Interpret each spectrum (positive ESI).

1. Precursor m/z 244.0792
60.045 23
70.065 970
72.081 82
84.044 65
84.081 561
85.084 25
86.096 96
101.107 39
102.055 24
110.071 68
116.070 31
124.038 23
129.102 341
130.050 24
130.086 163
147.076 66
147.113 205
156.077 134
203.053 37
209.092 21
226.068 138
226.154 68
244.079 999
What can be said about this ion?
Tentatively N-acetylglucosamine, CC(=O)NC1C(O)OC(CO)C(O)C1O or a related isomer (C8H15NO6, [M+Na]+). Likely class: Organooxygen compounds. Confidence 0.54. Eluted at 0.3 min.
Assigned peaks: 70.065 C4H8N+ | 72.081 C4H10N+ | 84.044 C4H6NO+ | 84.081 C5H10N+ | 86.096 C5H12N+ | 130.086 C6H12NO2+ | 226.068 C8H13NNaO5+ loss of H2O | 244.079 precursor
Candidates for C8H15NO6 [M+Na]+, with the chance of each: N-acetylglucosamine, CC(=O)NC1C(O)OC(CO)C(O)C1O 33% | N-Acetyl-D-Mannosamine, CC(=O)NC(C=O)C(O)C(O)C(O)CO 19% | something else 48%

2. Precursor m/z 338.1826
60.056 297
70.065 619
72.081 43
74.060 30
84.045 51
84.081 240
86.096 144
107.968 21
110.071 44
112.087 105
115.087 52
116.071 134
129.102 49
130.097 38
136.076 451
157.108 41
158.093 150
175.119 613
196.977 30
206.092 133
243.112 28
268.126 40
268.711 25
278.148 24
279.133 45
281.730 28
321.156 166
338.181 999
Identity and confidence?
Likely Kyotorphin, N=C(N)NCCCC(NC(=O)C(N)Cc1ccc(O)cc1)C(=O)O or a close isomer (C15H23N5O4, [M+H]+). Likely class: Carboxylic acids and derivatives. Confidence 0.80. Eluted at 0.4 min.
Assigned peaks: 70.065 C4H8N+ | 72.081 C4H10N+ | 74.060 C3H8NO+ | 84.045 C4H6NO+ | 84.081 C5H10N+ | 86.096 C5H12N+ | 110.071 C5H8N3+ | 112.087 C5H10N3+ | 115.087 C5H11N2O+ | 116.071 C5H10NO2+ | 129.102 C6H13N2O+ | 130.097 C5H12N3O+ | 136.076 C8H10NO+ | 157.108 C6H13N4O+ | 158.093 C6H12N3O2+ | 175.119 C6H15N4O2+ | 206.092 C10H12N3O2+ | 243.112 C14H15N2O2+ loss of CH9N3O2 | 279.133 C14H19N2O4+ loss of CH5N3 | 321.156 C15H21N4O4+ loss of NH3 | 338.181 precursor
Candidates for C15H23N5O4 [M+H]+, with the chance of each: Kyotorphin, N=C(N)NCCCC(NC(=O)C(N)Cc1ccc(O)cc1)C(=O)O 80% | something else 20%

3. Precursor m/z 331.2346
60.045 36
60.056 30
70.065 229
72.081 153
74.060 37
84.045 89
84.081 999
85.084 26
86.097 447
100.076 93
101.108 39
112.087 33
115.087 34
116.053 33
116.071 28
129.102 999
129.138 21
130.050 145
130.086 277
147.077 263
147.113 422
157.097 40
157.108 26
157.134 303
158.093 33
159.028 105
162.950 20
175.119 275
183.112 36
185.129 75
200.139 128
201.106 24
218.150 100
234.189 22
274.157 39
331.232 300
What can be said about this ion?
Tentatively alanylisoleucyllysine, CCC(C)C(NC(=O)C(C)N)C(=O)NC(CCCCN)C(=O)O or a related isomer (C15H30N4O4, [M+H]+). Likely class: Polypeptides. Confidence 0.51. Eluted at 0.4 min.
Assigned peaks: 70.065 C4H8N+ | 72.081 C4H10N+ | 84.045 C4H6NO+ | 84.081 C5H10N+ | 86.097 C5H12N+ | 100.076 C5H10NO+ | 129.102 C6H13N2O+ | 130.050 C5H8NO3+ | 130.086 C6H12NO2+ | 147.077 C5H11N2O3+ | 147.113 C6H15N2O2+ | 157.134 C8H17N2O+ | 159.028 C4H5N3O4+• | 175.119 C6H15N4O2+ | 185.129 C9H17N2O2+ | 200.139 C9H18N3O2+ | 218.150 C9H20N3O3+ | 331.232 precursor
Candidates for C15H30N4O4 [M+H]+, with the chance of each: alanylisoleucyllysine, CCC(C)C(NC(=O)C(C)N)C(=O)NC(CCCCN)C(=O)O 8% | alanylleucyllysine, CC(C)CC(NC(=O)C(C)N)C(=O)NC(CCCCN)C(=O)O 6% | something else 86%

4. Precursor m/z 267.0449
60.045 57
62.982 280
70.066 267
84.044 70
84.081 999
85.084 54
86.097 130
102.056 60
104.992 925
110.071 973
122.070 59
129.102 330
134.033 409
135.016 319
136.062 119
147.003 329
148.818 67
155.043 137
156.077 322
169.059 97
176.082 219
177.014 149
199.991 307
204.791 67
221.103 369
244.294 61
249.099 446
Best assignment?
Neutral losses: C6H10O5 to 104.992. Fragments with one fitting formula: 84.044 C4H6NO+, 70.066 C4H8N+, 60.045 C2H6NO+. Commonly read as 70.066 (proline immonium), though other structures fit. Eluted at 0.3 min.

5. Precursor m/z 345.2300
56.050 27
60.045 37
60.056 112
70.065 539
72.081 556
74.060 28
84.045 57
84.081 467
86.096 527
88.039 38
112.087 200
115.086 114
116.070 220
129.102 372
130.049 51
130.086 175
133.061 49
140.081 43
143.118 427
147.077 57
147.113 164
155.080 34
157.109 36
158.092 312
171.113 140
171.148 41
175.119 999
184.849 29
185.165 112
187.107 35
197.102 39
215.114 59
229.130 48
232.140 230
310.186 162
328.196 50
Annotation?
Fragments with one fitting formula: 158.092 C6H12N3O2+, 147.113 C6H15N2O2+, 143.118 C7H15N2O+, 130.086 C6H12NO2+, 130.049 C5H8NO3+, 129.102 C6H13N2O+, 116.070 C5H10NO2+, 115.086 C5H11N2O+, 112.087 C5H10N3+, 86.096 C5H12N+, 84.081 C5H10N+, 84.045 C4H6NO+, 72.081 C4H10N+, 70.065 C4H8N+. Commonly read as 86.096 (leucine or isoleucine immonium), 84.081 (lysine or pipecolate immonium), 70.065 (proline immonium), though other structures fit. Eluted at 0.4 min.

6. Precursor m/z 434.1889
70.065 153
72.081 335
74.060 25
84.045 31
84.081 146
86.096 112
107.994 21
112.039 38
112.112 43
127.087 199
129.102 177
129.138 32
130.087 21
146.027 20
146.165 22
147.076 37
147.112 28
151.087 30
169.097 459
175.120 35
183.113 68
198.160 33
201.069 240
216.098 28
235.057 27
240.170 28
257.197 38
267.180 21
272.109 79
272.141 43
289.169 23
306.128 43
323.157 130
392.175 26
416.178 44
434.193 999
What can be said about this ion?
Fragments with one fitting formula: 169.097 C8H13N2O2+, 151.087 C8H11N2O+, 147.076 C5H11N2O3+, 129.138 C7H17N2+, 129.102 C6H13N2O+, 127.087 C6H11N2O+, 112.112 C7H14N+, 112.039 C5H6NO2+, 86.096 C5H12N+, 84.081 C5H10N+, 84.045 C4H6NO+, 74.060 C3H8NO+, 72.081 C4H10N+, 70.065 C4H8N+. Commonly read as 86.096 (leucine or isoleucine immonium), 84.081 (lysine or pipecolate immonium), 70.065 (proline immonium), though other structures fit. Ranked ion formulas (unconfirmed): C19H29N3NaO7+, score 0.41. Eluted at 0.4 min.

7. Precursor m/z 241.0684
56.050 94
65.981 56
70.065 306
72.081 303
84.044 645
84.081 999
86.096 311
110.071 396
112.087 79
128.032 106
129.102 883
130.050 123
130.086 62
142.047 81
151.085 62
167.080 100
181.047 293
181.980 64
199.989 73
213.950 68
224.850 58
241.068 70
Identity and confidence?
Neutral losses: C2H4O2 to 181.047. Fragments with one fitting formula: 130.050 C5H8NO3+, 110.071 C5H8N3+, 84.044 C4H6NO+, 70.065 C4H8N+, 56.050 C3H6N+. Commonly read as 110.071 (histidine immonium), 84.044 (glutamate or glutamine fragment), 70.065 (proline immonium), though other structures fit. Eluted at 0.3 min.

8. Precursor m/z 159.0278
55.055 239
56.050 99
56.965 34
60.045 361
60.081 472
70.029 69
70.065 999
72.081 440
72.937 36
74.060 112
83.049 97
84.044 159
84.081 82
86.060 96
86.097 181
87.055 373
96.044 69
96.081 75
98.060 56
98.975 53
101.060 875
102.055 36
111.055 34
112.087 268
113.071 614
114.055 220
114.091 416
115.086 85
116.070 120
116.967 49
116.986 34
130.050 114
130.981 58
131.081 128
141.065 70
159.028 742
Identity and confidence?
Composition C5H4N4NaO+; not identified further. May be an in-source fragment. Much of the strong signal is not assigned to this ion. Eluted at 0.4 min.

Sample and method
Organism or sample type: Rattus
MS platform: Q Exactive
Preparation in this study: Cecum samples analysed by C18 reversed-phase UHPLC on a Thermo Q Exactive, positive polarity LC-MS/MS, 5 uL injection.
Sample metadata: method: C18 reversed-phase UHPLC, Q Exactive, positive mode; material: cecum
Dataset: SEED - Rat Cecum
Tags: SEED, CMI, rat, cecum
MassIVE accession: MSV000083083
